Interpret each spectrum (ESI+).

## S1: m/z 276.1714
69.0696 100 C5H9+
87.0436 4
98.0596 11 C5H8NO+
99.0434 7 C5H7O2+
101.0593 5 C5H9O2+
111.0434 33 C6H7O2+
115.0383 5
115.0747 4 C6H11O2+
116.0699 67 C5H10NO2+
121.0640 8 C8H9O+
127.0748 7 C7H11O2+
136.0611 9
143.0700 7
149.0587 10 C9H9O2+
167.0696 7
167.1057 4
172.1322 64 C9H18NO2+
181.0849 20
191.1053 5 C12H15O2+ (loss of C3H7N3)
195.0648 7
199.0954 9
208.1088 80
209.0800 15
213.1106 4
216.1019 4
227.0903 19
240.1944 21
241.1063 8
241.1416 6
244.0964 4
245.1004 22
258.1130 4
258.1483 5
258.1840 5
259.1169 8
276.1691 81 precursor
Call: Ion C15H22N3O2+, likely [M+H]+ of C15H21N3O2; structure open. (p = 0.72). Elutes at 5.3 min.

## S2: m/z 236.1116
57.0335 9 C3H5O+
58.0650 6 C3H8N+
60.0443 10 C2H6NO+
60.0807 7 C3H10N+
75.0435 6 C3H7O2+
84.0439 33 C4H6NO+
87.0071 5 C3H3O3+
96.0438 11 C5H6NO+
97.0280 11 C5H5O2+
98.0595 17 C5H8NO+
99.0436 6 C5H7O2+
101.0228 49 C4H5O3+
109.0279 5 C6H5O2+
111.0435 5 C6H7O2+
116.0698 16 C5H10NO2+
118.0491 8 C4H8NO3+
119.0332 19 C4H7O4+
126.0543 89 C6H8NO2+
127.0383 6 C6H7O3+
138.0542 100 C7H8NO2+ (loss of C2H10O4)
140.0701 9 C7H10NO2+ (loss of C2H8O4)
141.0539 8 C7H9O3+ (loss of C2H9NO3)
144.0648 45 C6H10NO3+ (loss of C3H8O3)
144.1010 5 C7H14NO2+ (loss of C2H4O4)
158.0804 10 C7H12NO3+ (loss of C2H6O3)
159.0643 44 C7H11O4+ (loss of C2H7NO2)
168.0646 29 C8H10NO3+ (loss of CH8O3)
175.0592 17 C7H11O5+ (loss of C2H7NO)
176.0906 7 C7H14NO4+ (loss of C2H4O2)
176.1060 9
186.0751 28 C8H12NO4+ (loss of CH6O2)
200.0904 7 C9H14NO4+ (loss of 2 H2O)
204.0855 28 C8H14NO5+ (loss of CH4O)
218.0802 6
218.1003 15 C9H16NO5+ (loss of H2O)
218.1172 10
Call: Likely Methyl 2-acetamido-2-deoxy-glucopyranoside, COC1OC(CO)C(O)C(O)C1NC(C)=O or a close isomer (C9H17NO6, [M+H]+). (p = 0.74). Elutes at 0.7 min.

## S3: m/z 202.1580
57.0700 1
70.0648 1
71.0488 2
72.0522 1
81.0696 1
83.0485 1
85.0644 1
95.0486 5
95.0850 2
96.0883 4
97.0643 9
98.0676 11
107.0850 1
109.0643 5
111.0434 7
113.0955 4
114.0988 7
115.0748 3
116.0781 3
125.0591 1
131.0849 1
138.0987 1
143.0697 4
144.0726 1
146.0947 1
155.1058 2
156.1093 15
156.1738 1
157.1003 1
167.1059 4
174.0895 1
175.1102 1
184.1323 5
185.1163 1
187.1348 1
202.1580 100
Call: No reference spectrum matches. No confident formula. Low-mass fragments fit 157.1003 C12H13+, 107.0850 C8H11+, 95.0850 C7H11+, 70.0648 C4H8N+. Elutes at 4.1 min.

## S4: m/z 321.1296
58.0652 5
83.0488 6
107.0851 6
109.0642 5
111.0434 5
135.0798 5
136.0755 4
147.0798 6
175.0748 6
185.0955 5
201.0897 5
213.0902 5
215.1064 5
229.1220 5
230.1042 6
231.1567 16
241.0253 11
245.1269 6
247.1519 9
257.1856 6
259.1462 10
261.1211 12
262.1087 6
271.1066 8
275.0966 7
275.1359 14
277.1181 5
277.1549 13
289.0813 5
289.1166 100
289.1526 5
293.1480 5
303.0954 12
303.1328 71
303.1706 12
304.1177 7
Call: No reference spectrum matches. No confident formula. Low-mass fragments fit 107.0851 C8H11+, 83.0488 C5H7O+. Elutes at 2.8 min.

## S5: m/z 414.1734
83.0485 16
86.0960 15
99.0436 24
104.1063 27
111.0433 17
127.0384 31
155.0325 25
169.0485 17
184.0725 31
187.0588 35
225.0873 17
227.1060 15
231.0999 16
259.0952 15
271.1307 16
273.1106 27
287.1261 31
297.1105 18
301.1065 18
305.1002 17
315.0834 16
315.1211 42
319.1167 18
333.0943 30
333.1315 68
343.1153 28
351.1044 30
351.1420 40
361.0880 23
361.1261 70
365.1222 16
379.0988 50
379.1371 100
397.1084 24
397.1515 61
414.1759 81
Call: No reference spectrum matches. Candidate ion formulas, none certain: C19H28NO9+ (score 0.83, explains 71%). The first would be C19H27NO9 as [M+H]+. Assuming C19H28NO9+: main product ions: 379.1371 C19H23O8+, 361.1261 C19H21O7+, 351.1420 C18H23O7+, 343.1153 C19H19O6+, 333.1315 C18H21O6+, 333.0943 C17H17O7+, 319.1167 C17H19O6+, 315.1211 C18H19O5+, 305.1002 C16H17O6+, 297.1105 C18H17O4+, 287.1261 C17H19O4+, 273.1106 C16H17O4+, 271.1307 C17H19O3+, 231.0999 C14H15O3+, 227.1060 C15H15O2+, 187.0588 C8H11O5+, 169.0485 C8H9O4+, 155.0325 C7H7O4+, 127.0384 C6H7O3+, 111.0433 C6H7O2+, 104.1063 C5H14NO+, 99.0436 C5H7O2+, 86.0960 C5H12N+, 83.0485 C5H7O+. Precursor loses H2O + NH3 to 379.1371. Elutes at 3.5 min.

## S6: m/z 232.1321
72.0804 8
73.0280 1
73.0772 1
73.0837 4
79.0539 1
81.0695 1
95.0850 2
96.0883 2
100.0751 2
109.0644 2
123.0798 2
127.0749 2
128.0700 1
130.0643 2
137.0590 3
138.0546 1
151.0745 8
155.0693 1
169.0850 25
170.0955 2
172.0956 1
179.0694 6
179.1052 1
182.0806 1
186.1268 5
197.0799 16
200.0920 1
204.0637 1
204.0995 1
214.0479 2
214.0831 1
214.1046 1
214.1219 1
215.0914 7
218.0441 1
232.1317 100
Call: Ion formula probably C14H18NO2+. Elutes at 2.8 min.

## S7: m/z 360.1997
93.0694 27 C7H9+
99.0437 26 C5H7O2+
100.1117 16
109.0643 19 C7H9O+
121.0640 36 C8H9O+
123.0799 24 C8H11O+
125.0590 17 C7H9O2+
139.0751 17 C8H11O2+
153.0536 17 C8H9O3+
156.1012 29 C8H14NO2+
167.0697 29 C9H11O3+
177.0904 33 C11H13O2+
191.1054 17 C12H15O2+
195.1001 18 C11H15O3+
219.1000 19
229.1212 33 C15H17O2+
233.1158 17 C14H17O3+
237.1101 19
245.1761 100 C16H23NO+•
247.0951 17 C14H15O4+
247.1317 36 C15H19O3+
257.1150 20 C16H17O3+
261.1472 21 C16H21O3+ (loss of CH9NO4)
265.1063 34 C14H17O5+ (loss of C3H13NO2)
275.1265 42 C16H19O4+ (loss of CH11NO3)
289.1424 23 C17H21O4+ (loss of H9NO3)
293.1010 27
293.1369 33 C16H21O5+ (loss of CH9NO2)
297.1324 27 C15H21O6+ (loss of C2H9NO)
307.1530 71 C17H23O5+ (loss of 2 H2O + NH3)
311.1115 26
325.1270 69
325.1637 30 C17H25O6+ (loss of H2O + NH3)
342.1714 22
342.2657 35
343.1352 19
Call: Ion formula probably C17H30NO7+. (p = 0.84). Elutes at 5.6 min.

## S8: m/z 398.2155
93.0692 22 C7H9+
107.0848 22 C8H11+
119.0853 18 C9H11+
131.0695 27 C6H11O3+
203.1055 17 C13H15O2+
215.1048 23 C14H15O2+
257.1155 18
257.1510 21
261.1106 22
263.1362 17
271.1309 24 C17H19O3+
275.1262 28
285.1103 27 C17H17O4+
285.1468 20 C18H21O3+
289.1419 25 C17H21O4+
299.1617 25 C19H23O3+ (loss of CH9NO4)
303.1210 42 C17H19O5+ (loss of C3H13NO2)
303.1577 25 C18H23O4+ (loss of C2H9NO3)
313.1418 16 C19H21O4+ (loss of CH11NO3)
317.1364 38 C18H21O5+ (loss of C2H11NO2)
317.1729 37 C19H25O4+ (loss of CH7NO3)
321.1315 25 C17H21O6+ (loss of C3H11NO)
321.1677 17 C18H25O5+ (loss of C2H7NO2)
327.1579 20 C20H23O4+ (loss of H9NO3)
331.1220 24
331.1518 23 C19H23O5+ (loss of CH9NO2)
335.1466 64 C18H23O6+ (loss of C2H9NO)
335.1842 23 C19H27O5+ (loss of CH5NO2)
345.1304 36
345.1680 60 C20H25O5+ (loss of 2 H2O + NH3)
349.1261 33
363.1406 100
363.1787 93 C20H27O6+ (loss of H2O + NH3)
380.2938 27
381.1515 70
381.1899 43
Call: Ion C20H32NO7+, likely [M+NH4]+ of C20H28O7; structure open. (p = 0.96). Elutes at 5.8 min.

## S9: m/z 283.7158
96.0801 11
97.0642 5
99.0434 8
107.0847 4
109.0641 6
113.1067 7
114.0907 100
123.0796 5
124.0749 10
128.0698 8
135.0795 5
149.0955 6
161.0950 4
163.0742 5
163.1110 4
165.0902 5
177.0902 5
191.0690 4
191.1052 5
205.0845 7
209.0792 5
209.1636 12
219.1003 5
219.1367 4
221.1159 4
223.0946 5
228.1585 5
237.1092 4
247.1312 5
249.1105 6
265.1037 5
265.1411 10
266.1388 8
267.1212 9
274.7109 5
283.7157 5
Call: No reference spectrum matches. No confident formula. Elutes at 4.5 min.

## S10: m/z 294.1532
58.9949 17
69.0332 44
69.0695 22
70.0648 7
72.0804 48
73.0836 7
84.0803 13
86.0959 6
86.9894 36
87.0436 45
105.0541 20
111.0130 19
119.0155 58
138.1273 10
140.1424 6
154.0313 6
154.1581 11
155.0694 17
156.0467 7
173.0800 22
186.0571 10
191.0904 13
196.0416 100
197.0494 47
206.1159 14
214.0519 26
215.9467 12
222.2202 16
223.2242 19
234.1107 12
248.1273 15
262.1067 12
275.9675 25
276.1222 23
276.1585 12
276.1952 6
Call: Composition C12H24NO7+; not identified further. This scan alone may not settle the call. Elutes at 4.7 min.

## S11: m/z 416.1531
87.0435 14 C4H7O2+
99.0435 20 C5H7O2+
101.0592 15 C5H9O2+
117.0538 16 C5H9O3+
229.0846 14
243.0997 17 C15H15O3+
245.1161 19 C15H17O3+
247.0946 16 C14H15O4+
257.0787 14 C15H13O4+
257.1154 15 C16H17O3+
271.0948 14 C16H15O4+
275.0900 17 C15H15O5+
289.1048 23 C16H17O5+
293.0992 16
299.1252 20
303.0838 17 C16H15O6+
303.1206 17 C17H19O5+
307.1158 24 C16H19O6+
317.0996 38 C17H17O6+ (loss of CH9NO4)
317.1367 33
321.0951 25 C16H17O7+ (loss of C2H9NO3)
335.1098 58 C17H19O7+ (loss of CH7NO3)
335.1465 32
339.1049 18 C16H19O8+ (loss of C2H7NO2)
345.0935 14
345.1310 26
349.0889 14 C17H17O8+ (loss of CH9NO2)
353.1202 55 C17H21O8+ (loss of CH5NO2)
363.1033 47
363.1416 44
367.0998 16 C17H19O9+ (loss of CH7NO)
381.1145 100
381.1534 47
399.1207 36
399.1633 15
416.1530 34 precursor
Call: Ion C18H26NO10+, likely [M+NH4]+ of C18H22O10; structure open. (p = 0.95). Elutes at 3.7 min.

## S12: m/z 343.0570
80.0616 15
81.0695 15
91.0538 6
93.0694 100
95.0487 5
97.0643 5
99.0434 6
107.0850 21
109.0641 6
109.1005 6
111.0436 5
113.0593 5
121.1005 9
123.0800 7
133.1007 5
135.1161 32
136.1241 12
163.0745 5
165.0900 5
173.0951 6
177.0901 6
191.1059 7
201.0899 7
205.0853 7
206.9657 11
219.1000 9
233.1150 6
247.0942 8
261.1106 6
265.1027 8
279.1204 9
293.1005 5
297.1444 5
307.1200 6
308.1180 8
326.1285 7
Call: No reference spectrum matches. Candidate ion formulas, none certain: C16H20ClO2S2+ (score 0.14, explains 72%). Low-mass fragments fit 165.0900 C10H13O2+, 135.1161 C10H15+, 133.1007 C10H13+, 123.0800 C8H11O+, 121.1005 C9H13+, 113.0593 C6H9O2+, 111.0436 C6H7O2+, 109.1005 C8H13+, 109.0641 C7H9O+, 107.0850 C8H11+, 99.0434 C5H7O2+, 97.0643 C6H9O+, 95.0487 C6H7O+, 93.0694 C7H9+, 91.0538 C7H7+, 81.0695 C6H9+. Elutes at 4.7 min.

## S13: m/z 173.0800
59.0603 1
67.0540 1
70.0648 4
71.0488 2
81.0331 2
81.0694 7 C6H9+ (loss of C2H4O4)
83.0487 3
85.0279 3
85.0643 10 C5H9O+ (loss of C3H4O3)
86.0595 3
95.0486 9 C6H7O+ (loss of C2H6O3)
97.0279 2
97.0642 2
99.0435 3
109.0642 11 C7H9O+ (loss of CH2O2 + H2O)
111.0433 2
111.0798 2
113.0589 5 C6H9O2+ (loss of C2H4O2)
113.0702 3
115.0747 1
122.0185 5
127.0746 100 C7H11O2+ (loss of CH2O2)
128.0699 10
128.0782 2
130.0855 3
132.0026 1
137.0590 2
141.0538 1
142.0856 3
145.0777 2
149.9396 3
150.0133 12
155.0694 12 C8H11O3+ (loss of H2O)
155.1054 2
156.1372 1
173.0802 2 precursor
Call: Ion C8H13O4+, likely [M+H]+ of C8H12O4; structure open. (p = 0.81). Elutes at 2.3 min.

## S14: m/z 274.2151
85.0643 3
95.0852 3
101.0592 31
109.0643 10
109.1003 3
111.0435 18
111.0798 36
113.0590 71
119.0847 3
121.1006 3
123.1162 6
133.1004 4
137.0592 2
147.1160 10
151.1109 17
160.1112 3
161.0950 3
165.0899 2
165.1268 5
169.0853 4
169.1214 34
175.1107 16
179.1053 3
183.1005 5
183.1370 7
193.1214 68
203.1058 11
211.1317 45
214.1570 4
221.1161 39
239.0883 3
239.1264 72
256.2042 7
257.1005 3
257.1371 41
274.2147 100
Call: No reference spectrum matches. No confident formula. Low-mass fragments fit 165.1268 C11H17O+, 151.1109 C10H15O+, 147.1160 C11H15+, 133.1004 C10H13+, 123.1162 C9H15+, 111.0798 C7H11O+, 109.0643 C7H9O+. Elutes at 4.7 min.

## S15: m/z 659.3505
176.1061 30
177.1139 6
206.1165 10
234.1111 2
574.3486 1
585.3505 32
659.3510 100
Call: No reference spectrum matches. Candidate ion formulas, none certain: C35H51N2O10+ (score 0.30, explains 95%). Precursor loses C2H2O3 to 585.3505. Elutes at 5.8 min.

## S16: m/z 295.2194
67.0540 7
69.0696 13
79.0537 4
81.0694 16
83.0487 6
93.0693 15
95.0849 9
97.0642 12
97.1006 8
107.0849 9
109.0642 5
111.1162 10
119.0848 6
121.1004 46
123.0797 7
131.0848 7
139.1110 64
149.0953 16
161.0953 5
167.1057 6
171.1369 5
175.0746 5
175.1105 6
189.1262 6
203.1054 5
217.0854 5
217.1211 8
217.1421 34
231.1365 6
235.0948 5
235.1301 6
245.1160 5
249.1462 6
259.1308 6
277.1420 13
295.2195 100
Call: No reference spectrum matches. No confident formula. Low-mass fragments fit 121.1004 C9H13+, 119.0848 C9H11+, 111.1162 C8H15+, 107.0849 C8H11+, 97.1006 C7H13+, 95.0849 C7H11+, 93.0693 C7H9+, 83.0487 C5H7O+, 81.0694 C6H9+, 79.0537 C6H7+, 69.0696 C5H9+, 67.0540 C5H7+. Elutes at 6.0 min.

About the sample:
Source given for the study: environmental samples
Extract: PPL solid-phase extraction
Material: algae extract 45% in marine DOM
Method: laboratory 30
Title: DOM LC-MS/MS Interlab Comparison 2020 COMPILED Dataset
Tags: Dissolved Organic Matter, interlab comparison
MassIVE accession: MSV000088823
